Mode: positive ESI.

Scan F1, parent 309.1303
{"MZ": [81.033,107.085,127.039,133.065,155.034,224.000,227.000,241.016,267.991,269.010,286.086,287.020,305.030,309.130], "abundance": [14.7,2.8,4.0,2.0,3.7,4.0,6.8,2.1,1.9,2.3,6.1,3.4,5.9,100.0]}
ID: Ion formula C14H22NaO6+; adduct and structure open. A better scan would help confirm this. RT = 111 s

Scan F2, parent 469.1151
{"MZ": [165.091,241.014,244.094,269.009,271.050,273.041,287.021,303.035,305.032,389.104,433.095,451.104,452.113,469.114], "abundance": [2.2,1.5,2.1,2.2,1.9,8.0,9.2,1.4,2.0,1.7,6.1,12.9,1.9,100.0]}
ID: Precursor loses H2O to 451.104, 2 H2O to 433.095. By mass alone: 165.091 C10H13O2+. Ranked ion formulas (unconfirmed): C24H22ClN2O6+ (85% of fragment height). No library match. RT = 113 s

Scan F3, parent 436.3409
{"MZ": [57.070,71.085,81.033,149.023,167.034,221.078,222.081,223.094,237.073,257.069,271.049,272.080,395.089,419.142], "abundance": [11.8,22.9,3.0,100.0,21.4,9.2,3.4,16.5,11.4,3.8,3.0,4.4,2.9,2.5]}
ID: Ion C26H46NO4+, likely [M+NH4]+ of C26H42O4; structure open. A better scan would help confirm this. (p = 0.87). RT = 113 s.
Peak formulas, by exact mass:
  57.070 = C4H9+
  71.085 = C5H11+
  149.023 = C8H5O3+
  167.034 = C8H7O4+
Candidates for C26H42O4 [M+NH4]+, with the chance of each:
  Diisononyl phthalate, CC(C)CCCCCCOC(=O)c1ccccc1C(=O)OCCCCCCC(C)C: 0.42
  Bis(3,5,5-trimethylhexyl) phthalate, CC(CCOC(=O)c1ccccc1C(=O)OCCC(C)CC(C)(C)C)CC(C)(C)C: 0.05
  bis(3,5,5-trimethylhexyl) benzene-1,4-dicarboxylate, CC(CCOC(=O)c1ccc(C(=O)OCCC(C)CC(C)(C)C)cc1)CC(C)(C)C: 0.04
  bis(3,5,5-trimethylhexyl) benzene-1,3-dicarboxylate, CC(CCOC(=O)c1cccc(C(=O)OCCC(C)CC(C)(C)C)c1)CC(C)(C)C: 0.03
  bis(7-methyloctyl) benzene-1,4-dicarboxylate, CC(C)CCCCCCOC(=O)c1ccc(C(=O)OCCCCCCC(C)C)cc1: 0.03
  other: 0.43

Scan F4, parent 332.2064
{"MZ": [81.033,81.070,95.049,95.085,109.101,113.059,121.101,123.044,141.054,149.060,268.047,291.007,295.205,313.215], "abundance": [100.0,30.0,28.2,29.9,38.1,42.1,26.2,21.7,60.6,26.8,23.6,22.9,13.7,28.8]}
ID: Best ion formula, uncertain: C16H30NO6+. A better scan would help confirm this. (p = 0.80). RT = 114 s.
Peak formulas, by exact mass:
  81.033 = C5H5O+
  81.070 = C6H9+
  95.049 = C6H7O+
  95.085 = C7H11+
  109.101 = C8H13+
  113.059 = C6H9O2+
  121.101 = C9H13+
  123.044 = C7H7O2+
  141.054 = C7H9O3+
  149.060 = C9H9O2+

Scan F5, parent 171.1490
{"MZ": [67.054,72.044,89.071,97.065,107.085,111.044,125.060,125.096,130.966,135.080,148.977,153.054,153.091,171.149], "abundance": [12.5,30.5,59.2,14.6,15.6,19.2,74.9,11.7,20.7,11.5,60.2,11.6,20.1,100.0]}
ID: Best ion formula, uncertain: C9H19N2O+. RT = 114 s

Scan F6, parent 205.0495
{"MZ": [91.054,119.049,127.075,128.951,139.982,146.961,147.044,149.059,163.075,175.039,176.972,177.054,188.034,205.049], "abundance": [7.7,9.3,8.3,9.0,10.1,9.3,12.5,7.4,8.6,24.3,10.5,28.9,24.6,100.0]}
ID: Best ion formula, uncertain: C11H9O4+. RT = 115 s

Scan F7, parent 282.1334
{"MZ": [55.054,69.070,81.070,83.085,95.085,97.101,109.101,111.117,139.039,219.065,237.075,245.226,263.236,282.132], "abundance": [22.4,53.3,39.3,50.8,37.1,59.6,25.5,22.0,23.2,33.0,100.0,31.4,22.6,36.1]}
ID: Ion C14H20NO5+, likely [M+NH4]+ of C14H16O5; structure open. (p = 0.80). RT = 116 s.
Peak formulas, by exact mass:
  55.054 = C4H7+
  69.070 = C5H9+
  81.070 = C6H9+
  83.085 = C6H11+
  95.085 = C7H11+
  97.101 = C7H13+
  109.101 = C8H13+
  111.117 = C8H15+
  139.039 = C7H7O3+
  219.065 = C12H11O4+
  237.075 = C12H13O5+
  282.132 = precursor
Candidates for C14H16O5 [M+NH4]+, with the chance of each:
  ethyl 4,6-dimethoxy-3-methyl-1-benzofuran-2-carboxylate, CCOC(=O)c1oc2cc(OC)cc(OC)c2c1C: 0.12
  CCOC(=O)c1c(C)oc2cc(OCC)c(O)cc12: 0.08
  ethyl 5,6-dimethoxy-2-methyl-1-benzofuran-3-carboxylate, CCOC(=O)c1c(C)oc2cc(OC)c(OC)cc12: 0.08
  other: 0.72

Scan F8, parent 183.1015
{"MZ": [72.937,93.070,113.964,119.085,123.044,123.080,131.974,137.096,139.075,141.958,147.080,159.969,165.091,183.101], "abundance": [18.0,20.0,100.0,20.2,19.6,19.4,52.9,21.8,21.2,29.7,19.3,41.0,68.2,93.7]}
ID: Best ion formula, uncertain: C10H15O3+. (p = 0.85). RT = 117 s.
Peak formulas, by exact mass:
  93.070 = C7H9+
  119.085 = C9H11+
  123.044 = C7H7O2+
  123.080 = C8H11O+
  137.096 = C9H13O+
  139.075 = C8H11O2+
  147.080 = C10H11O+
  165.091 = C10H13O2+
  183.101 = precursor

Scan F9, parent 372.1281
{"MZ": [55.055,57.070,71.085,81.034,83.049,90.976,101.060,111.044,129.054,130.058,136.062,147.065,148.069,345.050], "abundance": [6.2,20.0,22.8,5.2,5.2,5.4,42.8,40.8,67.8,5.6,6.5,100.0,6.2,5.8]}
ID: Ranked ion formulas (unconfirmed): C16H22NO9+ (74% of fragment height). Top candidate: [M+NH4]+ of C16H18O9. Assuming C16H22NO9+: fragment formulas: 147.065 C6H11O4+, 129.054 C6H9O3+, 111.044 C6H7O2+, 101.060 C5H9O2+, 83.049 C5H7O+, 81.034 C5H5O+, 71.085 C5H11+, 57.070 C4H9+, 55.055 C4H7+. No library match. RT = 118 s

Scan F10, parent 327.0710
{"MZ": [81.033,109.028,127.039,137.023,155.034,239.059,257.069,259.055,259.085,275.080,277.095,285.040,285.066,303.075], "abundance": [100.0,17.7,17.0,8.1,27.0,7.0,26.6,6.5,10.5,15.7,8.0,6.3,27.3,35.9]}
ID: Best ion formula, uncertain: C14H15O9+. Another ion of the same compound would help confirm this. (p = 0.66). RT = 119 s.
Peak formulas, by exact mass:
  81.033 = C5H5O+
  109.028 = C6H5O2+
  127.039 = C6H7O3+
  137.023 = C7H5O3+
  155.034 = C7H7O4+

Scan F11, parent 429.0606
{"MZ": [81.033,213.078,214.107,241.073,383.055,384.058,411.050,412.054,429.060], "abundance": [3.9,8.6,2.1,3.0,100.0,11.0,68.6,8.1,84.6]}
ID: Precursor loses H2O to 411.050, CH2O2 to 383.055. No confident formula. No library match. RT = 121 s

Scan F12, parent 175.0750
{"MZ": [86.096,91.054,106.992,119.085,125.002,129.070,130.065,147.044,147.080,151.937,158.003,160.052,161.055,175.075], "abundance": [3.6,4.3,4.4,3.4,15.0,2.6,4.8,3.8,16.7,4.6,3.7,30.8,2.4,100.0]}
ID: Precursor loses CO to 147.080, C2H4 to 147.044. By mass alone: 130.065 C9H8N+, 129.070 C10H9+, 119.085 C9H11+, 91.054 C7H7+, 86.096 C5H12N+. Often a marker: 130.065 (indole methylene); isomers are possible. No confident formula. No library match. RT = 121 s

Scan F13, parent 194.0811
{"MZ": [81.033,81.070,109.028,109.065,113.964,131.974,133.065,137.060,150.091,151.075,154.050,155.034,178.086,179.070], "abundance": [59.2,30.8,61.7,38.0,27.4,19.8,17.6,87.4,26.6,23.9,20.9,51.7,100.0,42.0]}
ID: Ion formula C10H12NO3+; adduct and structure open. (p = 0.96). RT = 122 s.
Peak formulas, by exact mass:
  81.033 = C5H5O+
  81.070 = C6H9+
  109.028 = C6H5O2+
  109.065 = C7H9O+
  133.065 = C9H9O+
  137.060 = C8H9O2+
  150.091 = C9H12NO+
  151.075 = C9H11O2+
  154.050 = C7H8NO3+

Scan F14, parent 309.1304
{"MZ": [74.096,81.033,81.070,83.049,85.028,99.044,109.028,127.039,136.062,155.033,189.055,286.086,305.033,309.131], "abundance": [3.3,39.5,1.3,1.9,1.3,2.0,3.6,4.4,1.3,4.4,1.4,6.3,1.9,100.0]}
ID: Ion C14H22NaO6+, likely [M+Na]+ of C14H22O6; structure open. A better scan would help confirm this. (p = 0.80). RT = 122 s.
Peak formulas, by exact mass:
  81.033 = C5H5O+
  83.049 = C5H7O+
  99.044 = C5H7O2+
  109.028 = C6H5O2+
  127.039 = C6H7O3+
  155.033 = C7H7O4+
  309.131 = precursor

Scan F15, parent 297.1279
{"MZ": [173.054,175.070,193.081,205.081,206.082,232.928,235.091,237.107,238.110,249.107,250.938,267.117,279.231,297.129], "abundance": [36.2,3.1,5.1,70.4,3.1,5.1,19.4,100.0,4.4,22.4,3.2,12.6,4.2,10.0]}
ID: Ion C9H18N6NaO4+, likely [M+Na]+ of C9H18N6O4; structure open. (p = 0.74). RT = 123 s.
Peak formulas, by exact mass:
  205.081 = C6H10N6NaO+
  235.091 = C7H12N6NaO2+
  237.107 = C7H14N6NaO2+
  249.107 = C8H14N6NaO2+
  267.117 = C8H16N6NaO3+
  297.129 = precursor
Candidates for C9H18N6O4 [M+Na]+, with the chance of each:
  COCN(CO)c1nc(N)nc(N(CO)COC)n1 (in silico): 0.12
  COCN(COC)c1nc(N)nc(N(CO)CO)n1: 0.07
  COCNc1nc(NCOC)nc(N(CO)CO)n1: 0.06
  other: 0.75

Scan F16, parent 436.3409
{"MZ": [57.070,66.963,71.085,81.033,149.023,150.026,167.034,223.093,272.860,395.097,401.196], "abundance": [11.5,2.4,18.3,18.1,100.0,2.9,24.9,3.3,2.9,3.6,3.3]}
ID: Ion C26H46NO4+, likely [M+NH4]+ of C26H42O4; structure open. (p = 0.91). RT = 123 s.
Peak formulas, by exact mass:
  57.070 = C4H9+
  71.085 = C5H11+
  81.033 = C5H5O+
  149.023 = C8H5O3+
  167.034 = C8H7O4+
Candidates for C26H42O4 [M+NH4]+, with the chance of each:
  Dinonyl phthalate, CCCCCCCCCOC(=O)c1ccccc1C(=O)OCCCCCCCCC: 0.11
  Octyl decyl phthalate, CCCCCCCCCCOC(=O)c1ccccc1C(=O)OCCCCCCCC: 0.05
  1-O-heptyl 2-O-undecyl benzene-1,2-dicarboxylate, CCCCCCCCCCCOC(=O)c1ccccc1C(=O)OCCCCCCC: 0.04
  bis(2-ethylheptyl) benzene-1,2-dicarboxylate, CCCCCC(CC)COC(=O)c1ccccc1C(=O)OCC(CC)CCCCC: 0.03
  other: 0.77

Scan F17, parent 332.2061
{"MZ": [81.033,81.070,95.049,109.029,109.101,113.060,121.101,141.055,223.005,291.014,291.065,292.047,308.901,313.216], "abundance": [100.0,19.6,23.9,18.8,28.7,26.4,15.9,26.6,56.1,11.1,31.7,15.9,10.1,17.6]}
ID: Best ion formula, uncertain: C16H30NO6+. A better scan would help confirm this. (p = 0.78). RT = 126 s.
Peak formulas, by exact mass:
  81.033 = C5H5O+
  81.070 = C6H9+
  95.049 = C6H7O+
  109.029 = C6H5O2+
  109.101 = C8H13+
  113.060 = C6H9O2+
  121.101 = C9H13+
  141.055 = C7H9O3+

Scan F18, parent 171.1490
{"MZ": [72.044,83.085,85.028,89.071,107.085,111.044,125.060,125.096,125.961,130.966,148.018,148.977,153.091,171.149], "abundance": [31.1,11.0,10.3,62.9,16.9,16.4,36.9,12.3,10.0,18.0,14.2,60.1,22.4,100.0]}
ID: [M+H]+ of C9H18N2O; a weak lead is 3-Cyclohexyl-1,1-dimethylurea, CN(C)C(=O)NC1CCCCC1 or something close to it. RT = 126 s

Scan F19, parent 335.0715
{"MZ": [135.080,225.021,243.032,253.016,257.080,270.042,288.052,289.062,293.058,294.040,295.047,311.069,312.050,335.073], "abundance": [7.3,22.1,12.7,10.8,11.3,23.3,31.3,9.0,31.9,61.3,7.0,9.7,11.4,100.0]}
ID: No confident formula. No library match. RT = 126 s

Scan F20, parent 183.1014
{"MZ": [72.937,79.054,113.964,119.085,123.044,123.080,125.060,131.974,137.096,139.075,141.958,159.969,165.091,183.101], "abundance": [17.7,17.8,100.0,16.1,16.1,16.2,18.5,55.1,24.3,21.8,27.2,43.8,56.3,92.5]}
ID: Best ion formula, uncertain: C10H15O3+. (p = 0.85). RT = 127 s.
Peak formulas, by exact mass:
  79.054 = C6H7+
  119.085 = C9H11+
  123.044 = C7H7O2+
  123.080 = C8H11O+
  125.060 = C7H9O2+
  137.096 = C9H13O+
  139.075 = C8H11O2+
  165.091 = C10H13O2+
  183.101 = precursor

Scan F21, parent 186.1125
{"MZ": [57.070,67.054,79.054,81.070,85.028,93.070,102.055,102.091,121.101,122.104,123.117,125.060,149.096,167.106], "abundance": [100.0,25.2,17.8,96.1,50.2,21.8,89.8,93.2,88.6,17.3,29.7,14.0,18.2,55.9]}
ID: Ion C9H16NO3+, likely [M+H]+ of C9H15NO3; structure open. (p = 0.82). RT = 128 s.
Peak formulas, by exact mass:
  57.070 = C4H9+
  67.054 = C5H7+
  79.054 = C6H7+
  81.070 = C6H9+
  85.028 = C4H5O2+
  93.070 = C7H9+
  102.055 = C4H8NO2+
  102.091 = C5H12NO+
  125.060 = C7H9O2+
Candidates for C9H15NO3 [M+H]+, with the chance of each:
  CC(=O)CC(=O)NC(=O)CC(C)C (in silico): 0.07
  2-methyl-N-(3-oxobutanoyl)butanamide, CCC(C)C(=O)NC(=O)CC(C)=O: 0.06
  N-(3-oxobutanoyl)pentanamide, CCCCC(=O)NC(=O)CC(C)=O: 0.04
  other: 0.83

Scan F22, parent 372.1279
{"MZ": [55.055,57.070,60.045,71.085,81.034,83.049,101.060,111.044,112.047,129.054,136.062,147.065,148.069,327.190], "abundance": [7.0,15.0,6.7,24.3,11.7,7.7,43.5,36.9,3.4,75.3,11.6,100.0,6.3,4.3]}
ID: Ranked ion formulas (unconfirmed): C16H22NO9+ (75% of fragment height). Assuming C16H22NO9+: fragment formulas: 147.065 C6H11O4+, 129.054 C6H9O3+, 111.044 C6H7O2+, 101.060 C5H9O2+, 83.049 C5H7O+, 81.034 C5H5O+, 71.085 C5H11+, 57.070 C4H9+, 55.055 C4H7+. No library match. RT = 129 s

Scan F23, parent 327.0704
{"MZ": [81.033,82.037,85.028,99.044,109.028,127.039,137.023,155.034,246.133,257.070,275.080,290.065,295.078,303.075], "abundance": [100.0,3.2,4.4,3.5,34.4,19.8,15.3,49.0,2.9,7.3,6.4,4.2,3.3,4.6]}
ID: Best ion formula, uncertain: C14H15O9+. (p = 0.56). RT = 130 s.
Peak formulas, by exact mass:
  81.033 = C5H5O+
  85.028 = C4H5O2+
  109.028 = C6H5O2+
  127.039 = C6H7O3+
  137.023 = C7H5O3+
  155.034 = C7H7O4+

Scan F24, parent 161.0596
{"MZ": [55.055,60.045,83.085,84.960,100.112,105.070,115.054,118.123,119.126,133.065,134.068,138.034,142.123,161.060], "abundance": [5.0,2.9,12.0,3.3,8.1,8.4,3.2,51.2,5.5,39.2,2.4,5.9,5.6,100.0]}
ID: Ion formula C10H9O2+; adduct and structure open. RT = 131 s

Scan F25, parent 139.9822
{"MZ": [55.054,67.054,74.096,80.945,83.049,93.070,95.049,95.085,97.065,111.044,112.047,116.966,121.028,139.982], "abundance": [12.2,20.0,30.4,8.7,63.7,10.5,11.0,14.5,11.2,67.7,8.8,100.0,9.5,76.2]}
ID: No confident formula. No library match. RT = 131 s

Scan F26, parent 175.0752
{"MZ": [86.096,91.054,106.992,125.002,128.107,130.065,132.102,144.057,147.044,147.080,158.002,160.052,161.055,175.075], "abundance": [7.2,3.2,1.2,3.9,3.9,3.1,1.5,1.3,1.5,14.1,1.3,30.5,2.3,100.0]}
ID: Precursor loses CO to 147.080. By mass alone: 130.065 C9H8N+, 128.107 C7H14NO+, 91.054 C7H7+, 86.096 C5H12N+. Often a marker: 86.096 (leucine or isoleucine immonium); isomers are possible. No confident formula. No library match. RT = 131 s

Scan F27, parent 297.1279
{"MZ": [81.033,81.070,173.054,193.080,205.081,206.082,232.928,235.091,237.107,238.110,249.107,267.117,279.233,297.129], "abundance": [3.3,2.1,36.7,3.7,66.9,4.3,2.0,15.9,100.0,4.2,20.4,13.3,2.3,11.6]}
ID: Ion C9H18N6NaO4+, likely [M+Na]+ of C9H18N6O4; structure open. (p = 0.74). RT = 133 s.
Peak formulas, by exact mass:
  205.081 = C6H10N6NaO+
  235.091 = C7H12N6NaO2+
  237.107 = C7H14N6NaO2+
  249.107 = C8H14N6NaO2+
  267.117 = C8H16N6NaO3+
  297.129 = precursor
Candidates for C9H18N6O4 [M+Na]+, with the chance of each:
  COCN(CO)c1nc(N)nc(N(CO)COC)n1 (in silico): 0.12
  COCN(COC)c1nc(N)nc(N(CO)CO)n1: 0.07
  COCNc1nc(NCOC)nc(N(CO)CO)n1: 0.06
  other: 0.75

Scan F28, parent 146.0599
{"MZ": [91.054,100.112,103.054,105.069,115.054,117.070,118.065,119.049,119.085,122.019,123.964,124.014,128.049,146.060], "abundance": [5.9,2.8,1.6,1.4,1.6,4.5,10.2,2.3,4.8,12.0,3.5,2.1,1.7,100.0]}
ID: Best ion formula, uncertain: C9H8NO+. RT = 134 s

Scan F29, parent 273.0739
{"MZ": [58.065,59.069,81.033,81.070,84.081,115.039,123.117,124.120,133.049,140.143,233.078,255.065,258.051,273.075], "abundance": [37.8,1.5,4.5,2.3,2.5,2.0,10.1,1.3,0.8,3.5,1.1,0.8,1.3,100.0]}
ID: Best ion formula, uncertain: C15H13O5+. RT = 135 s

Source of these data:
Sample origin: Alternaria
Instrument: Q Exactive
Time: 3 weeks
Material: fungal culture extract
Extract: ethyl acetate
Method: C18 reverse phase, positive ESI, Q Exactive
Data set: Chemical and Genetic Fungal Diversity
Keywords: LCMS, ALTERNARIA
